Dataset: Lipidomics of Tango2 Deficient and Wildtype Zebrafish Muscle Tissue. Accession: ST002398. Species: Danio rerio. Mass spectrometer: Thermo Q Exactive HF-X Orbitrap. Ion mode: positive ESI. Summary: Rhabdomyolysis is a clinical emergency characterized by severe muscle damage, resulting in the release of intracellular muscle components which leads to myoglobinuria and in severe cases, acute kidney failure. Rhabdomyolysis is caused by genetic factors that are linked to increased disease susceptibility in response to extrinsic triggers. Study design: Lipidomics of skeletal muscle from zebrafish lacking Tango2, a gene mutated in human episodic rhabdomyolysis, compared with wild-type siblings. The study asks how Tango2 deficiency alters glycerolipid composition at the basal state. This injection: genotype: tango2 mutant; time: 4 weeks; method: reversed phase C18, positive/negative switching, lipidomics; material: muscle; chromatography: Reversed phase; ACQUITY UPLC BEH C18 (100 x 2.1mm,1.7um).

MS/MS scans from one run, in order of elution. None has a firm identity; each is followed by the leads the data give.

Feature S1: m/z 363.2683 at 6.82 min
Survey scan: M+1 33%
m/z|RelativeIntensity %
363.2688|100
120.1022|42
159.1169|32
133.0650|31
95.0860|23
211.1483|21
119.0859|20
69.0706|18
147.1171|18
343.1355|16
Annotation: Likely formula C26H34O ([M+H]+, ion C26H35O+). (p = 0.79).
Ranked candidates: C=CC(C)=CC=CC=C(C)C=CC=C(C)C=CC1=C(C)C(=O)CCC1(C)C as [M+H]+ (in silico), p=17%; C=CC(C)=CC=CC=C(C)C=CC=C(C)C=CC12OC1(C)CC(O)CC2(C)C as [M+H-H2O]+, p=4%; something else, p=79%
Peaks: 69.0706 C5H9+; 95.0860 C7H11+; 119.0859 C9H11+; 133.0650 C9H9O+; 147.1171 C11H15+; 159.1169 C12H15+; 211.1483 C16H19+; 363.2688 precursor

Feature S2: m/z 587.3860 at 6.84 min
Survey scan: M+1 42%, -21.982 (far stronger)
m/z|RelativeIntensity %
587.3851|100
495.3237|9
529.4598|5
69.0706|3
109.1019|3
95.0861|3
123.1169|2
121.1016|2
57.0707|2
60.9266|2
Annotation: Tentatively Canthaxanthin (Euglenanone), CC(C=CC=C(C)C=CC1=C(C)C(=O)CCC1(C)C)=CC=CC=C(C)C=CC=C(C)C=CC1=C(C)C(=O)CCC1(C)C (C40H52O2, [M+Na]+). Class: Prenol lipids. Another ion of the same compound would help confirm this. (p = 0.69).
Peaks: 57.0707 C4H9+; 69.0706 C5H9+; 95.0861 C7H11+; 109.1019 C8H13+; 121.1016 C9H13+; 123.1169 C9H15+; 495.3237 C33H44NaO2+; 587.3851 precursor

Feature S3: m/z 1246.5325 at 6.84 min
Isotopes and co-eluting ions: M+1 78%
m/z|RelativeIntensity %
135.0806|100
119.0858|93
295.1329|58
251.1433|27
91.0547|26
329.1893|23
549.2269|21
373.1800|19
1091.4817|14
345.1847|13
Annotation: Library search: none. No formula scored well. Small ions: 119.0858 C9H11+, 91.0547 C7H7+.

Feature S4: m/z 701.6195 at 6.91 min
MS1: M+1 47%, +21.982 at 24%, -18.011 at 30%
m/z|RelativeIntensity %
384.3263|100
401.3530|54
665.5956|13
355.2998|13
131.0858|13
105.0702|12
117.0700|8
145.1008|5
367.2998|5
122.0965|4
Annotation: Ion formula probably C44H81N2O4+. Class: Fatty Acyls. (p = 0.67).
Ranked candidates for C44H80N2O4 [M+H]+: CCCCCCC(O)CCCCCCCCCCC(=O)NCc1cccc(CNC(=O)CCCCCCCCCCC(O)CCCCCC)c1, p=43%; something else, p=57%
Peaks: 105.0702 C8H9+; 117.0700 C9H9+; 122.0965 C8H12N+; 131.0858 C10H11+; 145.1008 C11H13+; 355.2998 C25H39O+; 367.2998 C26H39O+; 384.3263 C26H42NO+; 401.3530 C26H45N2O+

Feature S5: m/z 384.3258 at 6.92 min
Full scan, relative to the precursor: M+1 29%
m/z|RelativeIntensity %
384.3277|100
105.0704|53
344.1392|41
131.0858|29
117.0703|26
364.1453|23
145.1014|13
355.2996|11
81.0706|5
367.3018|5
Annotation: Ion formula probably C26H42NO+. (p = 0.76).
Peaks: 81.0706 C6H9+; 105.0704 C8H9+; 117.0703 C9H9+; 131.0858 C10H11+; 145.1014 C11H13+; 355.2996 C25H39O+; 367.3018 C26H39O+; 384.3277 precursor

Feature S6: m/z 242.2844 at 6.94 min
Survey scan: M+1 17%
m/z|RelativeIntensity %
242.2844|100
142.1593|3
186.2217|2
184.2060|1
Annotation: Tentatively Tetrabutylammonium, CCCC[N+](CCCC)(CCCC)CCCC (C16H36N, [M]+). Class: Organonitrogen compounds. (p = 0.54).
Ranked candidates for C16H36N [M]+: Tetrabutylammonium, CCCC[N+](CCCC)(CCCC)CCCC, p=54%; something else, p=46%
Peaks: 142.1593 C9H20N+; 184.2060 C12H26N+; 186.2217 C12H28N+; 242.2844 precursor

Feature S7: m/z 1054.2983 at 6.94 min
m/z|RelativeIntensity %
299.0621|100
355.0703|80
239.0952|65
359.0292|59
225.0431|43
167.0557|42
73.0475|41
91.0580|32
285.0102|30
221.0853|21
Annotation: Reads as siloxane background ion. (p = 0.95)

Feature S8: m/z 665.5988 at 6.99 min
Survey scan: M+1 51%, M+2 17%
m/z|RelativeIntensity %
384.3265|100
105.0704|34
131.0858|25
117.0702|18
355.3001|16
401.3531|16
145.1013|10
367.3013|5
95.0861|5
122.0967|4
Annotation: Ion formula probably C44H77N2O2+. (p = 0.53).
Ranked candidates for C44H76N2O2 [M+H]+: CCCCCCCCC=CCCCCCCCC(=O)NCc1cccc(CNC(=O)CCCCCCCC=CCCCCCCCC)c1, p=10%; CCCCCCCCC=CCCCCCCCC(=O)NCc1ccc(CNC(=O)CCCCCCCC=CCCCCCCCC)cc1, p=5%; something else, p=85%
Peaks: 95.0861 C7H11+; 105.0704 C8H9+; 117.0702 C9H9+; 122.0967 C8H12N+; 131.0858 C10H11+; 145.1013 C11H13+; 355.3001 C25H39O+; 367.3013 C26H39O+; 384.3265 C26H42NO+; 401.3531 C26H45N2O+

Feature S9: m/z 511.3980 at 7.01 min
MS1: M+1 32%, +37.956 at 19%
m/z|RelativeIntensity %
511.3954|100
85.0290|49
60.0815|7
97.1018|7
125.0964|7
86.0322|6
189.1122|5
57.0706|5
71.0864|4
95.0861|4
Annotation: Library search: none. No formula scored well. Small ions: 125.0964 C8H13O+, 97.1018 C7H13+, 95.0861 C7H11+, 85.0290 C4H5O2+, 71.0864 C5H11+, 60.0815 C3H10N+, 57.0706 C4H9+.

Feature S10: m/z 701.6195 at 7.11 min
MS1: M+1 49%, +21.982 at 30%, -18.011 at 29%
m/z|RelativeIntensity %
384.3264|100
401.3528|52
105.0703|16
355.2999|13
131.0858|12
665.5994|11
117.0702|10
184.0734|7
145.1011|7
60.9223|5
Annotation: Ion formula probably C44H81N2O4+. Class: Fatty Acyls. (p = 0.67).
Ranked candidates for C44H80N2O4 [M+H]+: CCCCCCC(O)CCCCCCCCCCC(=O)NCc1cccc(CNC(=O)CCCCCCCCCCC(O)CCCCCC)c1, p=43%; something else, p=57%
Peaks: 105.0703 C8H9+; 117.0702 C9H9+; 131.0858 C10H11+; 145.1011 C11H13+; 355.2999 C25H39O+; 384.3264 C26H42NO+; 401.3528 C26H45N2O+; 665.5994 C44H77N2O2+

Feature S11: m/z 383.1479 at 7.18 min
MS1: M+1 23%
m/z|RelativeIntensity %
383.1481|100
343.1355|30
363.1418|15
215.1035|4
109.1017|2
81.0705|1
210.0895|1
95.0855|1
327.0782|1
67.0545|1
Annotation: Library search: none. No formula scored well. Mass differences fit HF to 363.1418. Small ions: 109.1017 C8H13+.

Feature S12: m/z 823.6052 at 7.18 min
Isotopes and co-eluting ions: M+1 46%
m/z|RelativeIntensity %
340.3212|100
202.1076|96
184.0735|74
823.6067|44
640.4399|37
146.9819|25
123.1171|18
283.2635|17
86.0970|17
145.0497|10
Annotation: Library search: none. No formula scored well. Small ions: 123.1171 C9H15+, 86.0970 C5H12N+.

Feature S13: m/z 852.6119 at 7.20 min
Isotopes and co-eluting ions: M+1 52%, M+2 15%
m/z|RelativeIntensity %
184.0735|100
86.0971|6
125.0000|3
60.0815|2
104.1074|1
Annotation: Likely the lipid PC 40:5;O (C48H86NO9P, [M+H]+). (p = 0.74).
Peaks: 86.0971 C5H12N+; 184.0735 C5H15NO4P+

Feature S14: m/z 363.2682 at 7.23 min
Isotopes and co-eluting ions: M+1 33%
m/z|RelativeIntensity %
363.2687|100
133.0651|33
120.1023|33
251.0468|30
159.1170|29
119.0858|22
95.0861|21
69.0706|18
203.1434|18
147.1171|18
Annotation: Likely formula C26H34O ([M+H]+, ion C26H35O+). (p = 0.80).
Ranked candidates: C=CC(C)=CC=CC=C(C)C=CC=C(C)C=CC1=C(C)C(=O)CCC1(C)C as [M+H]+ (in silico), p=17%; C=CC(C)=CC=CC=C(C)C=CC=C(C)C=CC12OC1(C)CC(O)CC2(C)C as [M+H-H2O]+, p=4%; something else, p=79%
Peaks: 69.0706 C5H9+; 95.0861 C7H11+; 119.0858 C9H11+; 133.0651 C9H9O+; 147.1171 C11H15+; 159.1170 C12H15+; 203.1434 C14H19O+; 363.2687 precursor

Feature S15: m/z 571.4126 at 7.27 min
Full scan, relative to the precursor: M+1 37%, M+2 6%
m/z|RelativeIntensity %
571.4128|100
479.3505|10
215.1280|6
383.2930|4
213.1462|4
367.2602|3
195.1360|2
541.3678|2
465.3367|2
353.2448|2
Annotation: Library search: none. No formula scored well.
